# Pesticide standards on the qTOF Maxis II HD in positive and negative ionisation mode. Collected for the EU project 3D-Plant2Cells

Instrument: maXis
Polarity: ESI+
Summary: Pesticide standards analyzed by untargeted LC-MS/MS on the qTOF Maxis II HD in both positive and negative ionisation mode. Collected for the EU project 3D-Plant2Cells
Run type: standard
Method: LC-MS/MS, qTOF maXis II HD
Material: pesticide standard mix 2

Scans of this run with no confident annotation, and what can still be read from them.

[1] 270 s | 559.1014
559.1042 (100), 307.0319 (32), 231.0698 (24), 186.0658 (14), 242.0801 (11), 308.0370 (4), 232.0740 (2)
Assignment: Tentatively CN(SSSN(C)C(=O)Oc1cccc2c1OC(C)(C)C2)C(=O)Oc1cccc2c1OC(C)(C)C2 (C24H28N2O6S3, [M+Na]+). This ion alone may not settle the call.
Assigned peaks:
  186.0658 C10H11NaO2+•
  231.0698 C10H15O4S+
  559.1042 C24H28N2NaO6S3+ (precursor)

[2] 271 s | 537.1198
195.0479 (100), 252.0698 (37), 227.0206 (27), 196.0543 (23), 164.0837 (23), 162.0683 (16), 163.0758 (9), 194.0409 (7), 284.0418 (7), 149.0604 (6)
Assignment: [M+H]+ of C24H28N2O6S3, probably CN(SSSN(C)C(=O)Oc1cccc2c1OC(C)(C)C2)C(=O)Oc1cccc2c1OC(C)(C)C2. Likely class: Coumarans.
Possible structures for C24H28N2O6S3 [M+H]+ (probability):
  CN(SSSN(C)C(=O)Oc1cccc2c1OC(C)(C)C2)C(=O)Oc1cccc2c1OC(C)(C)C2 (0.73)
  none of these (0.27)
Assigned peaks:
  149.0604 C9H9O2+
  162.0683 C10H10O2+•
  163.0758 C10H11O2+ (piece *Oc1cccc2c1OC(C)(C)C2)
  164.0837 C10H12O2+•
  195.0479 C10H11O2S+
  227.0206 C10H11O2S2+
  252.0698 C12H14NO3S+ (piece *SN(C)C(=O)Oc1cccc2c1OC(C)(C)C2)
  284.0418 C12H14NO3S2+ (piece *SSN(C)C(=O)Oc1cccc2c1OC(C)(C)C2)

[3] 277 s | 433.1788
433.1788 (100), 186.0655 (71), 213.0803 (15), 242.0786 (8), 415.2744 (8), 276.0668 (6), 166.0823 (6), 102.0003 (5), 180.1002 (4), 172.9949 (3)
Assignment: [M+Na]+ of C20H30N2O5S, probably benfuracarb, CCOC(=O)CCN(SN(C)C(=O)Oc1cccc2c1OC(C)(C)C2)C(C)C. Likely class: Coumarans.
Possible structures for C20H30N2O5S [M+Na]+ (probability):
  benfuracarb, CCOC(=O)CCN(SN(C)C(=O)Oc1cccc2c1OC(C)(C)C2)C(C)C (0.81)
  CCOC(=O)CCN(SN(C)C(=O)Oc1cccc2c1OC(C)C2C)C(C)C (0.04)
  none of these (0.15)
Assigned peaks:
  102.0003 C3H4NOS+
  180.1002 C8H15NNaO2+
  186.0655 C10H11NaO2+•
  213.0803 C7H17O5S+
  242.0786 C12H13NNaO3+
  276.0668 C12H15NNaO3S+
  433.1788 C20H30N2NaO5S+ (precursor)

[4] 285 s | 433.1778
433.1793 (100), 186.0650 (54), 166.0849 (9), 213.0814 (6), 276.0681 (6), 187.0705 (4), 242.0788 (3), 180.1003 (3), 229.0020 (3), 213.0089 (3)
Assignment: [M+Na]+ of C20H30N2O5S, probably benfuracarb, CCOC(=O)CCN(SN(C)C(=O)Oc1cccc2c1OC(C)(C)C2)C(C)C. Likely class: Coumarans.
Possible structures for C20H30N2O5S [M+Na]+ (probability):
  benfuracarb, CCOC(=O)CCN(SN(C)C(=O)Oc1cccc2c1OC(C)(C)C2)C(C)C (0.81)
  CCOC(=O)CCN(SN(C)C(=O)Oc1cccc2c1OC(C)C2C)C(C)C (0.04)
  none of these (0.15)
Assigned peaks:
  166.0849 C7H13NNaO2+
  180.1003 C8H15NNaO2+
  186.0650 C10H11NaO2+•
  213.0814 C10H15NO2S+•
  242.0788 C12H13NNaO3+
  276.0681 C12H15NNaO3S+
  433.1793 C20H30N2NaO5S+ (precursor)

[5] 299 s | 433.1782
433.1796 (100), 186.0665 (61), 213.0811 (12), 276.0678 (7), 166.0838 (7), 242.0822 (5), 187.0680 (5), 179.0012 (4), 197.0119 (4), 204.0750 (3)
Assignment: [M+Na]+ of C20H30N2O5S, probably benfuracarb, CCOC(=O)CCN(SN(C)C(=O)Oc1cccc2c1OC(C)(C)C2)C(C)C. Likely class: Coumarans.
Possible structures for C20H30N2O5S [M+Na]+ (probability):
  benfuracarb, CCOC(=O)CCN(SN(C)C(=O)Oc1cccc2c1OC(C)(C)C2)C(C)C (0.80)
  CCOC(=O)CCN(SN(C)C(=O)Oc1cccc2c1OC(C)C2C)C(C)C (0.04)
  none of these (0.16)
Assigned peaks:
  166.0838 C7H13NNaO2+
  179.0012 C5H7O5S+
  186.0665 C10H11NaO2+•
  242.0822 C9H17NNaO3S+
  276.0678 C12H15NNaO3S+
  433.1796 C20H30N2NaO5S+ (precursor)

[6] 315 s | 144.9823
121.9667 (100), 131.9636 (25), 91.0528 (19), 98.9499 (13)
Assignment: Likely inorganic or metal-containing ion. A better scan would help confirm this.

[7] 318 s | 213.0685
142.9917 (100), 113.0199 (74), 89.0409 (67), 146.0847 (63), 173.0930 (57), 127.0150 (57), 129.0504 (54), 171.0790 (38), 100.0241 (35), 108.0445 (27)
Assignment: Fragments with one fitting formula: 108.0445 C6H6NO+.

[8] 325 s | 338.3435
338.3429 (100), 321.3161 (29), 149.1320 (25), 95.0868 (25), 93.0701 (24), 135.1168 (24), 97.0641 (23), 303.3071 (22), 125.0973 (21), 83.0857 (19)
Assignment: Likely formula C22H43NO ([M+H]+, ion C22H44NO+).

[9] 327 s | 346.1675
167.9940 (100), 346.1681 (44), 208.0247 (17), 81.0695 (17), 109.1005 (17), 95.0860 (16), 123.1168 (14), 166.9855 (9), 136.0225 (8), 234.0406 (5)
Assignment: Fragments with one fitting formula: 123.1168 C9H15+, 95.0860 C7H11+.

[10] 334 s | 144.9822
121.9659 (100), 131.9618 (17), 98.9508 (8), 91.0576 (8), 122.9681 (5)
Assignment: Likely inorganic or metal-containing ion.

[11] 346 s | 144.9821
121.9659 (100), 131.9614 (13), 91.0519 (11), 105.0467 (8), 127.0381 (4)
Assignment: Tentative composition C2H7ClO3P+. A better scan would help confirm this. Some main peaks are unassigned, so the spectrum may be mixed.

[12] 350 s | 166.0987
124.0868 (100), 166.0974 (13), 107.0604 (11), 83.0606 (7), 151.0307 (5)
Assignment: Likely formula C8H11N3O ([M+H]+, ion C8H12N3O+).
Assigned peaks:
  83.0606 C4H7N2+ (loss of C4H5NO)
  107.0604 C6H7N2+ (loss of C2H5NO)
  124.0868 C6H10N3+ (loss of C2H2O)
  166.0974 C8H12N3O+ (precursor)

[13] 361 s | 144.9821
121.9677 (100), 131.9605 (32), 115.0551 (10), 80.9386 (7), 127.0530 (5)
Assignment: Likely inorganic or metal-containing ion.

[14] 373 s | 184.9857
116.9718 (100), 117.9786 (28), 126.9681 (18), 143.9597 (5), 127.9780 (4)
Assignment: Likely inorganic or metal-containing ion.

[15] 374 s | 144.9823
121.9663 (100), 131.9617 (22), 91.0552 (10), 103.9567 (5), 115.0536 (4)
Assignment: Likely inorganic or metal-containing ion.

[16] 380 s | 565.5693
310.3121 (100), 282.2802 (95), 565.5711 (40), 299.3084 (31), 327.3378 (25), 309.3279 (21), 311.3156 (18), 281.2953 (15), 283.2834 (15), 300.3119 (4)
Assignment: [M+H]+ of C36H72N2O2; probably N-[2-(hexadecanoylamino)ethyl]octadecanamide, CCCCCCCCCCCCCCCCCC(=O)NCCNC(=O)CCCCCCCCCCCCCCC or a near isomer. Likely class: Fatty Acyls.
Possible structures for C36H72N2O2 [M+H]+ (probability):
  N-[2-(hexadecanoylamino)ethyl]octadecanamide, CCCCCCCCCCCCCCCCCC(=O)NCCNC(=O)CCCCCCCCCCCCCCC (0.73)
  none of these (0.27)
Assigned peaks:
  281.2953 C18H37N2+
  282.2802 C18H36NO+
  309.3279 C20H41N2+
  310.3121 C20H40NO+
  327.3378 C20H43N2O+
  565.5711 C36H73N2O2+ (precursor)

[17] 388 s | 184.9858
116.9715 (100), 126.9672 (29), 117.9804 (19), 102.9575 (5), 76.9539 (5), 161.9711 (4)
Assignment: Likely inorganic or metal-containing ion.

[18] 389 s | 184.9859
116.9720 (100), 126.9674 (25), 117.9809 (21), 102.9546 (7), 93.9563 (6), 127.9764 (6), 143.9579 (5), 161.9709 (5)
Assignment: Likely inorganic or metal-containing ion.

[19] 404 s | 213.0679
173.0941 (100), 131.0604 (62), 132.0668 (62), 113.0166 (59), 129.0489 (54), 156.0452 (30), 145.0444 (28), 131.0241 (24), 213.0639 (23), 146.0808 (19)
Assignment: Unknown.

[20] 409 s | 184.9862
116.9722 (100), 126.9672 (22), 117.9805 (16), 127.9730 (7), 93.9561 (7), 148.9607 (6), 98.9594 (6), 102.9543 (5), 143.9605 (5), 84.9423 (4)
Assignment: Likely inorganic or metal-containing ion.

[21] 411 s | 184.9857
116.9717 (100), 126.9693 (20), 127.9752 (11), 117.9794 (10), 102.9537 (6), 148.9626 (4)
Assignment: Likely inorganic or metal-containing ion.

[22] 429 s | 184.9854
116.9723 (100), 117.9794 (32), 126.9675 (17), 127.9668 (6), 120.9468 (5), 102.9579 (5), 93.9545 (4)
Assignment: Likely inorganic or metal-containing ion.

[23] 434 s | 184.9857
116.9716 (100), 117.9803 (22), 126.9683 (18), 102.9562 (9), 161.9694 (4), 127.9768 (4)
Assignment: Likely inorganic or metal-containing ion.

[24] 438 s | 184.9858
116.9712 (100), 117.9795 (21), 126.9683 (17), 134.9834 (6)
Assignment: Likely inorganic or metal-containing ion.

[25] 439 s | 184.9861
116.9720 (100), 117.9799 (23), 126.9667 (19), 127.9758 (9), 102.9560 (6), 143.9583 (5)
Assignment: Likely inorganic or metal-containing ion.

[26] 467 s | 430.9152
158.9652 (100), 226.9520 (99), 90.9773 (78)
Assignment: Likely inorganic or metal-containing ion.

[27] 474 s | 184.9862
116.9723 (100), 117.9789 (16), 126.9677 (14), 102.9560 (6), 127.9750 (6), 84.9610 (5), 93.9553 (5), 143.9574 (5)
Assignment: Likely inorganic or metal-containing ion.

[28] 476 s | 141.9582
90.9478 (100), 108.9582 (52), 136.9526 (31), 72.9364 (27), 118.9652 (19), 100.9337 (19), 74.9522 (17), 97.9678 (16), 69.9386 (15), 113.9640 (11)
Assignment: Likely inorganic or metal-containing ion.

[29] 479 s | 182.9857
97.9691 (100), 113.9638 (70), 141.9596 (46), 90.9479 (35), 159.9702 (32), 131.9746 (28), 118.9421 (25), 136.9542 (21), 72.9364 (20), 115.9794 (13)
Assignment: Likely inorganic or metal-containing ion.

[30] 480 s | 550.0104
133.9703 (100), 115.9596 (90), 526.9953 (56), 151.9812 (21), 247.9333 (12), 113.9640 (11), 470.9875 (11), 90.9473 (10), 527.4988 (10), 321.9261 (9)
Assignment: Likely inorganic or metal-containing ion.

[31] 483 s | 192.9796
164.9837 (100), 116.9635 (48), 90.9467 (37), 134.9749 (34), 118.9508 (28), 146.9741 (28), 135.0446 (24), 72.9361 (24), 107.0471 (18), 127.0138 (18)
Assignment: Likely inorganic or metal-containing ion.

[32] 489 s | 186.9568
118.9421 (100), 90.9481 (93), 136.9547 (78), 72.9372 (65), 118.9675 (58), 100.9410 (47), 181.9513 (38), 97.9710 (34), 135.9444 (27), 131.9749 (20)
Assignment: Likely inorganic or metal-containing ion.

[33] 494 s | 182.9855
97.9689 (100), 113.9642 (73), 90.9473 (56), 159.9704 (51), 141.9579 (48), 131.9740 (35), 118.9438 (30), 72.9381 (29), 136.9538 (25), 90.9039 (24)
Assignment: Likely inorganic or metal-containing ion.

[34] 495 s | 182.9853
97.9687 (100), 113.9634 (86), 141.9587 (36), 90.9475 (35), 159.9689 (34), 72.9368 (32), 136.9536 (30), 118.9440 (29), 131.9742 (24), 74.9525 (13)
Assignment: Likely inorganic or metal-containing ion.

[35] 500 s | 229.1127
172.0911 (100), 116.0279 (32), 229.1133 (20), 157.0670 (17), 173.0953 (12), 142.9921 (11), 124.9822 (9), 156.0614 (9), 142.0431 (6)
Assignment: [M+H]+ of C9H16N4OS; probably Tebuthiuron, CNC(=O)N(C)c1nnc(C(C)(C)C)s1 or a near isomer. Likely class: Azoles.
Possible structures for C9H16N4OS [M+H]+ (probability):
  Tebuthiuron, CNC(=O)N(C)c1nnc(C(C)(C)C)s1 (0.44)
  none of these (0.56)
Assigned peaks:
  116.0279 C3H6N3S+
  142.0431 C5H8N3S+ (loss of C4H9NO)
  172.0911 C7H14N3S+ (loss of C2H3NO)
  229.1133 C9H17N4OS+ (precursor)
